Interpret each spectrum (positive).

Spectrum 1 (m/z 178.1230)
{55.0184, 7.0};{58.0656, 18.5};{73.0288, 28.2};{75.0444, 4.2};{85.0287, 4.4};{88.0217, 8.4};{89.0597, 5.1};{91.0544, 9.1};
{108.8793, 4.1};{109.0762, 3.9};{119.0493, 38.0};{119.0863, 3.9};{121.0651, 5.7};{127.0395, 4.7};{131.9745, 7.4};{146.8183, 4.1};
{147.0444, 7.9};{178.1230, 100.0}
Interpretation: Neutral losses: C3H9N to 119.0493. Fragments: 121.0651 C8H9O+, 119.0863 C9H11+, 119.0493 C8H7O+, 91.0544 C7H7+, 58.0656 C3H8N+, 55.0184 C3H3O+. Ion formula probably C11H16NO+. Retention time: 2.1 min.

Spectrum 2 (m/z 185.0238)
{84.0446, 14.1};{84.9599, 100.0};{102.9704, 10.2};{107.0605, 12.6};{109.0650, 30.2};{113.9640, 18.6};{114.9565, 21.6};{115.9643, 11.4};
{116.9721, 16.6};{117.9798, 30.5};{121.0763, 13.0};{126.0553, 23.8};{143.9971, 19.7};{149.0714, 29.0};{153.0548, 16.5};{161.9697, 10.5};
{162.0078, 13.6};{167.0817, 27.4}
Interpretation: Reads as inorganic or metal-containing ion. This scan alone may not settle the call. Estimated probability 0.78. Retention time: 2.1 min.

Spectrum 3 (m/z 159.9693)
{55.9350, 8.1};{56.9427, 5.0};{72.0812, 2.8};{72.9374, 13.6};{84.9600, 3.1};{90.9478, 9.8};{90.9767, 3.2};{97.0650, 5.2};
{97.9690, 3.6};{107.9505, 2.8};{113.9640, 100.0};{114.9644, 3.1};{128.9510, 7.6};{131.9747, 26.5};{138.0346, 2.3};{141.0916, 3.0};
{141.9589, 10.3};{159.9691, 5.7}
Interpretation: Reads as inorganic or metal-containing ion. Estimated probability 0.80. Retention time: 2.1 min.

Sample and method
Acquired on: Q Exactive
Study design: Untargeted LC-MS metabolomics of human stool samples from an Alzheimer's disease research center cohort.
Run type: blank
Data set: U19 Stanford ADRC Samples
Repository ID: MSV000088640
